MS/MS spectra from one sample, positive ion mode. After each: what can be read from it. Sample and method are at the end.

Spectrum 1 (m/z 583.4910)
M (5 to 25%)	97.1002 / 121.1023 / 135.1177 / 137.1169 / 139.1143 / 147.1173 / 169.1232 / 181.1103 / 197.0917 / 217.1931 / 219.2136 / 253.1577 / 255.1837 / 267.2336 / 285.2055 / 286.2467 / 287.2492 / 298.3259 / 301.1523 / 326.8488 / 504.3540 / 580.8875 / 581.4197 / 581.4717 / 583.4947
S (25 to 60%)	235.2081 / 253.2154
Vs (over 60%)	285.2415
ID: Low-mass fragments fit 147.1173 C11H15+. No formula scored well. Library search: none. tR 665 s.

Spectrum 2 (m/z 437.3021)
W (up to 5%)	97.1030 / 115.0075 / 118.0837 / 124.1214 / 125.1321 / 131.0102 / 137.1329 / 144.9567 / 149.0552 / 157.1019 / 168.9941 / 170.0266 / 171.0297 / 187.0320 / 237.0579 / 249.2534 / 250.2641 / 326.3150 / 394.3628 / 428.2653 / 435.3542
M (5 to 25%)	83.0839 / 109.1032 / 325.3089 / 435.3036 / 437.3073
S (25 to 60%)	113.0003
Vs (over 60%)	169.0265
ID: Ion formula probably C22H46O6P+. tR 623 s.
Possible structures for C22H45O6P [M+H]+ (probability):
- 2-[2-[(Z)-octadec-9-enoxy]ethoxy]ethyl dihydrogen phosphate, CCCCCCCCC=CCCCCCCCCOCCOCCOP(=O)(O)O, p=21%
- CCCCCCCCC=CCCCCCCCCOC(C(CO)OC)P(=O)(O)O, p=10%
- 2-(2-octadec-1-enoxyethoxy)ethyl dihydrogen phosphate, CCCCCCCCCCCCCCCCC=COCCOCCOP(=O)(O)O, p=9%
- CCCCCCCCC=CCCCCCCCCOCC(COP(=O)(O)O)OC, p=9%
- something else, p=51%
Peak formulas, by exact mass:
- 437.3073 precursor
- 169.0265 C4H10O5P+
- 113.0003 CH6O4P+

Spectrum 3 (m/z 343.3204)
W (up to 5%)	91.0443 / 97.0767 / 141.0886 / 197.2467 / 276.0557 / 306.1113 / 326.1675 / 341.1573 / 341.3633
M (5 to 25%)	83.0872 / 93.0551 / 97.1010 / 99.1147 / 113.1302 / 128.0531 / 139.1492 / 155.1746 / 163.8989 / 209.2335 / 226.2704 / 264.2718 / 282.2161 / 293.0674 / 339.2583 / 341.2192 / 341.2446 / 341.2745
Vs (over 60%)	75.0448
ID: A weak lead: MG O-18:1, C21H42O3, [M+H]+. tR 657 s.
Peak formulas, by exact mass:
- 139.1492 C10H19+
- 97.1010 C7H13+
- 93.0551 C3H9O3+
- 75.0448 C3H7O2+

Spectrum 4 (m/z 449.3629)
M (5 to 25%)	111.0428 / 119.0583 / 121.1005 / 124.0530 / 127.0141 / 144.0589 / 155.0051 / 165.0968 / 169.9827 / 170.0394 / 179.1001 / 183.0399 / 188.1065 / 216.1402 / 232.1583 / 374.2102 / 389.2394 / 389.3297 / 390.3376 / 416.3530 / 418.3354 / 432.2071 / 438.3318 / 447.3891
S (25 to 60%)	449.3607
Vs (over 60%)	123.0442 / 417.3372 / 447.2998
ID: Ion formula probably C28H49O4+. tR 665 s.

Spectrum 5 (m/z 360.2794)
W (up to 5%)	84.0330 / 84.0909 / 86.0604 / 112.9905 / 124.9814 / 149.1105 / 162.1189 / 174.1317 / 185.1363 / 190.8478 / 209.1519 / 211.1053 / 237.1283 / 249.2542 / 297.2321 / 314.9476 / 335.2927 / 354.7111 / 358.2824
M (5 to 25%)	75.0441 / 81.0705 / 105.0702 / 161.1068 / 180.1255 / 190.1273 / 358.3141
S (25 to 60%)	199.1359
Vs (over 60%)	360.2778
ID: Low-mass fragments fit 105.0702 C8H9+, 86.0604 C4H8NO+, 81.0705 C6H9+, 75.0441 C3H7O2+. No formula scored well. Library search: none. tR 609 s.

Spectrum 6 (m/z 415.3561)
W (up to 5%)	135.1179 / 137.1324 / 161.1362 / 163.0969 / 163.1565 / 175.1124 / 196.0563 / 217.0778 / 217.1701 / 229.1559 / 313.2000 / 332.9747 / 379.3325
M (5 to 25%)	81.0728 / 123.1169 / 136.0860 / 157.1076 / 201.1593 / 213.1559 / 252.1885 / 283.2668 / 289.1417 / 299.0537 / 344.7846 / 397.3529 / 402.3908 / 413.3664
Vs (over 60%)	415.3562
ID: Ion formula probably C28H47O2+. A better scan would help confirm this. tR 672 s.

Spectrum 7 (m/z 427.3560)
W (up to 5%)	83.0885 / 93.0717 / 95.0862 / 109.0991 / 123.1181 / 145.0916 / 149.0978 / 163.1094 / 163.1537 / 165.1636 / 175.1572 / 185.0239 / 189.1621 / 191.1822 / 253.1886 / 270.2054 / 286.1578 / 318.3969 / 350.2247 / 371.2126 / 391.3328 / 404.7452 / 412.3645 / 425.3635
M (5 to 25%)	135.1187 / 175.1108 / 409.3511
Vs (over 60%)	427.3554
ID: Ion formula probably C29H47O2+. A better scan would help confirm this. tR 679 s.

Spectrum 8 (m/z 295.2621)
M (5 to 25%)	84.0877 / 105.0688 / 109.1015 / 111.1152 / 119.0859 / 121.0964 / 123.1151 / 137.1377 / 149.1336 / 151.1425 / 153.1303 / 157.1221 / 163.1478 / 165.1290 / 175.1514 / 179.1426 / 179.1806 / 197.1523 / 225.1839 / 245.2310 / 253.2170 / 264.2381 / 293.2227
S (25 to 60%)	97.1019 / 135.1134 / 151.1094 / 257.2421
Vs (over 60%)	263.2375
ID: Ion formula probably C19H35O2+. tR 663 s.

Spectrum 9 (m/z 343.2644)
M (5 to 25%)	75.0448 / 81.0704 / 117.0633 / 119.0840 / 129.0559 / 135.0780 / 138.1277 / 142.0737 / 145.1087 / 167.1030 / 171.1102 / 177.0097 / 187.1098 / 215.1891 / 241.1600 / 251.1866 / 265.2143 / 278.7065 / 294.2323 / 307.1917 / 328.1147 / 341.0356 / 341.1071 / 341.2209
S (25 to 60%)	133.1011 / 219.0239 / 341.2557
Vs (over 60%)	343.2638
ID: Low-mass fragments fit 138.1277 C9H16N+, 133.1011 C10H13+, 81.0704 C6H9+. No formula scored well. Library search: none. tR 641 s.

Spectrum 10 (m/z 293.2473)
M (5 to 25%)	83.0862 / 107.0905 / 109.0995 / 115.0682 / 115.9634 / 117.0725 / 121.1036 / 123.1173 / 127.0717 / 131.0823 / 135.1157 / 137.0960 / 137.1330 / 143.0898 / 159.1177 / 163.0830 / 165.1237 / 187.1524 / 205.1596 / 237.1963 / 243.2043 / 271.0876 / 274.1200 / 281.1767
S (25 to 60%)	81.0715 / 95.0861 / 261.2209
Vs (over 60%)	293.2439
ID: Precursor loses CH4O to 261.2209. Low-mass fragments fit 137.1330 C10H17+, 137.0960 C9H13O+, 123.1173 C9H15+, 95.0861 C7H11+, 83.0862 C6H11+. No formula scored well. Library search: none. tR 630 s.

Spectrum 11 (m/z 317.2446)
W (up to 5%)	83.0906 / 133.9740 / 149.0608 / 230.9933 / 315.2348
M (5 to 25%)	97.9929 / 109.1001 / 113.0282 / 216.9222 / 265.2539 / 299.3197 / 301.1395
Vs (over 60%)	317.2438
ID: The ion is C19H34NaO2+. This ion alone may not settle the call. tR 665 s.

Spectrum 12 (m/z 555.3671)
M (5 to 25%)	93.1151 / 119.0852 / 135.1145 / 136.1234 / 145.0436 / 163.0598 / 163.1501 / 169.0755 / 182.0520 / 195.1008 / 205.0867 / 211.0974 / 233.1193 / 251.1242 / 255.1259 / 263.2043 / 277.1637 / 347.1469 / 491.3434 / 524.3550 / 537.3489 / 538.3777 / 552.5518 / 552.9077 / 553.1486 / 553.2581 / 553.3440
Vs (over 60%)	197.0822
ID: Ion formula probably C34H51O6+. tR 644 s.

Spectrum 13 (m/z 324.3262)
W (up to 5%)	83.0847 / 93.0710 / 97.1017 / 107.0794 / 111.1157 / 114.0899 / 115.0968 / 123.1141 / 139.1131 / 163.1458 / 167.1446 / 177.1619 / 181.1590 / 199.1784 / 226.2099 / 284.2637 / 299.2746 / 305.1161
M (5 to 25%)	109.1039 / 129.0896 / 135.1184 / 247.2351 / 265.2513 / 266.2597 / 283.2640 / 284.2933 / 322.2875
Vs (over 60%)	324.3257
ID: Ion formula probably C21H42NO+. tR 617 s.

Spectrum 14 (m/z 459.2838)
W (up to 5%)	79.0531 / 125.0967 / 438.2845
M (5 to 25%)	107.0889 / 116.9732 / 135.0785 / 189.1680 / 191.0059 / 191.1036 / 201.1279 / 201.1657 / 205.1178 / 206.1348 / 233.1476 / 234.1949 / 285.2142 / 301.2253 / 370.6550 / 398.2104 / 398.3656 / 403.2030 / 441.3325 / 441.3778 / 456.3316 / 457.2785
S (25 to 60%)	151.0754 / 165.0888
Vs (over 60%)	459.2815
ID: Low-mass fragments fit 125.0967 C8H13O+. No formula scored well. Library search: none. tR 631 s.

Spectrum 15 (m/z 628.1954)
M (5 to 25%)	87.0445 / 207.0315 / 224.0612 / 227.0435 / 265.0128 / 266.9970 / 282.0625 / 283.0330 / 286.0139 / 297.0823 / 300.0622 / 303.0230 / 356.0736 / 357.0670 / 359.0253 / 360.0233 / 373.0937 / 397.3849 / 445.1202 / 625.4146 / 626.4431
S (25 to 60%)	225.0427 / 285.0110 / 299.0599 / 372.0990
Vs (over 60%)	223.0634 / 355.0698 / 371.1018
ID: Reads as siloxane background ion. tR 666 s.

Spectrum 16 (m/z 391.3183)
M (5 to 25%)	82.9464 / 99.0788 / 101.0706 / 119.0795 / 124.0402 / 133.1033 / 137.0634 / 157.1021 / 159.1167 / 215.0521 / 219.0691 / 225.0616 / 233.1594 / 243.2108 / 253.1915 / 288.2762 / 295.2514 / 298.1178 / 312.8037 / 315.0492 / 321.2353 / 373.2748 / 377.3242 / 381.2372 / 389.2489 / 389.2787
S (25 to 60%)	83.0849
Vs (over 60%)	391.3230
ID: Low-mass fragments fit 159.1167 C12H15+, 101.0706 C4H9N2O+, 83.0849 C6H11+. No formula scored well. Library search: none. tR 664 s.

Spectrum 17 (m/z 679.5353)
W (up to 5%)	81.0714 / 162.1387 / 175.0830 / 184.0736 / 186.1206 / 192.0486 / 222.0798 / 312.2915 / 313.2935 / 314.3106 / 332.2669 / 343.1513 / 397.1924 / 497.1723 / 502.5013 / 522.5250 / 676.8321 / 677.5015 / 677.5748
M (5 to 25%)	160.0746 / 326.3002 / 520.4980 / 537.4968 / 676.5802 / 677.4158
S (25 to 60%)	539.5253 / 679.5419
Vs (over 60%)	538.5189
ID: Likely the lipid PE-Cer 34:0;O3 (C36H75N2O7P, [M+H]+). A better scan would help confirm this. tR 673 s.
Peak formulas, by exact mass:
- 679.5419 precursor
- 538.5189 C34H68NO3+
- 522.5250 C34H68NO2+
- 184.0736 C5H15NO4P+

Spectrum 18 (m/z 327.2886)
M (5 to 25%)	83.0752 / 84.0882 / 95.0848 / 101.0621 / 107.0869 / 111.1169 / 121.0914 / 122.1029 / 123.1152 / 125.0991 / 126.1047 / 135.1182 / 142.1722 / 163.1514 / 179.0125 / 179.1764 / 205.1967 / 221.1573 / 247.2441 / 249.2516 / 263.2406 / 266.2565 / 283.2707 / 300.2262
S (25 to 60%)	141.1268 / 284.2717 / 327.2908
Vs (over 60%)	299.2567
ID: Ion formula probably C20H39O3+. tR 621 s.

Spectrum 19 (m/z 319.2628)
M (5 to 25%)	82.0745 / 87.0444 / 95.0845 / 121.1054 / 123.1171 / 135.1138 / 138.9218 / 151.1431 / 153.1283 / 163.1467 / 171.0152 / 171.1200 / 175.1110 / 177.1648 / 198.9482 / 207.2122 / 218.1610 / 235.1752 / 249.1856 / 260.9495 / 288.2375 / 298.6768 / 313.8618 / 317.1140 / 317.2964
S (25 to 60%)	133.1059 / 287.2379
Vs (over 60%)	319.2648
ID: C21H35O2+; most likely C21H34O2 as [M+H]+. No structure assigned. tR 653 s.

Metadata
Sample origin: Mus musculus
MS platform: Bruker impact HD (Q-TOF)
Preparation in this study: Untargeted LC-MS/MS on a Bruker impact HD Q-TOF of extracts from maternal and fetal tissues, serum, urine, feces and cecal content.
Time: embryonic day 17.5
Material: cecum
Study: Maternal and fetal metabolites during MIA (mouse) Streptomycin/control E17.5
